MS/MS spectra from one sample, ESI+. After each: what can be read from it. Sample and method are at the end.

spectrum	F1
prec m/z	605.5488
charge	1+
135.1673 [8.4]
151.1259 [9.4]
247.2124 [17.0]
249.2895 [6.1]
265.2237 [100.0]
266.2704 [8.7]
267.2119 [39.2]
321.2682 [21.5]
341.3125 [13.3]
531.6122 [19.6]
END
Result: The ion is C39H73O4+. This scan alone may not settle the call. Much of the strong signal is not assigned to this ion. tR 87.9 min.

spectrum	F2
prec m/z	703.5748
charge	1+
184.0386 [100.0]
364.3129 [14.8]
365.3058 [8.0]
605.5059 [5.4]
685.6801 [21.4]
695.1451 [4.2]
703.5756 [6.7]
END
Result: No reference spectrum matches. Candidate ion formulas, none certain: C46H75N2O3+ (56% of fragment height). tR 88.0 min.

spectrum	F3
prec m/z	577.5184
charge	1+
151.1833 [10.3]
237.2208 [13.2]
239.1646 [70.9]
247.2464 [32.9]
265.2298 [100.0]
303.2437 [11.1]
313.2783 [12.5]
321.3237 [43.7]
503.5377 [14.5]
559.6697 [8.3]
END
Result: The ion is C37H69O4+. This scan alone may not settle the call. tR 88.1 min.

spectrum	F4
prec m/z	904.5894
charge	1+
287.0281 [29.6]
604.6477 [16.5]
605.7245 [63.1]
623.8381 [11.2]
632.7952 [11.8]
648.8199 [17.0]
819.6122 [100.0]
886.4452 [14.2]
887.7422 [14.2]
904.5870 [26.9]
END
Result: Tentative composition C47H87NO13P+. tR 88.6 min.

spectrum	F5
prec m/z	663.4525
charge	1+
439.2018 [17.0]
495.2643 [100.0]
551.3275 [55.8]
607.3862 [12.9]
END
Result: [M+H]+ of C42H63O4P; probably Tris(2,4-di-tert-butylphenyl)phosphate, CC(C)(C)c1ccc(OP(=O)(Oc2ccc(C(C)(C)C)cc2C(C)(C)C)Oc2ccc(C(C)(C)C)cc2C(C)(C)C)c(C(C)(C)C)c1 or a near isomer. tR 88.8 min.
Peaks: 551.3275: C34H48O4P+; 495.2643: C30H40O4P+; 439.2018: C26H32O4P+
Possible structures for C42H63O4P [M+H]+ (probability): Tris(2,4-di-tert-butylphenyl)phosphate, CC(C)(C)c1ccc(OP(=O)(Oc2ccc(C(C)(C)C)cc2C(C)(C)C)Oc2ccc(C(C)(C)C)cc2C(C)(C)C)c(C(C)(C)C)c1 (0.43); tris(3,5-ditert-butylphenyl) phosphate, CC(C)(C)c1cc(OP(=O)(Oc2cc(C(C)(C)C)cc(C(C)(C)C)c2)Oc2cc(C(C)(C)C)cc(C(C)(C)C)c2)cc(C(C)(C)C)c1 (0.04); none of these (0.53)

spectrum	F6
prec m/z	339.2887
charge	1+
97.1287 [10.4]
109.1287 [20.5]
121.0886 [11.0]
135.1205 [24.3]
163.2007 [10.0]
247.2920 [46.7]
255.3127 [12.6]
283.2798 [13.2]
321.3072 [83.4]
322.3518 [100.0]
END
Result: The ion is C21H39O3+. This scan alone may not settle the call. Much of the strong signal is not assigned to this ion. tR 88.9 min.

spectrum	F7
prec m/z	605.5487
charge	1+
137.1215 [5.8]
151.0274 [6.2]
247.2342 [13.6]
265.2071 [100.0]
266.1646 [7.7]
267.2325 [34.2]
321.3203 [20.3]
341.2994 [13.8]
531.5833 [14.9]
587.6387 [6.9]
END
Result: Tentative composition C39H73O4+. tR 89.0 min.

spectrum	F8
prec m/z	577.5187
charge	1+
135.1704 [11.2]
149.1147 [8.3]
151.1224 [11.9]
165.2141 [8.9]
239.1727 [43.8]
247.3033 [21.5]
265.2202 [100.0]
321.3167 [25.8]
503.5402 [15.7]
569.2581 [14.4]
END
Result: The ion is C37H69O4+. This scan alone may not settle the call. Much of the strong signal is not assigned to this ion. tR 89.2 min.

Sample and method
Sample origin: Homo sapiens
MS platform: LTQ Orbitrap Velos
Preparation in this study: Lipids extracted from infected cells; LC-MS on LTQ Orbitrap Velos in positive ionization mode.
Sample metadata: material: cells; treatment: mock infection; method: lipidomics, positive ionization, LTQ Orbitrap Velos; strain: 2B4; dose: MOI 5; time: 0 h post-infection
Project: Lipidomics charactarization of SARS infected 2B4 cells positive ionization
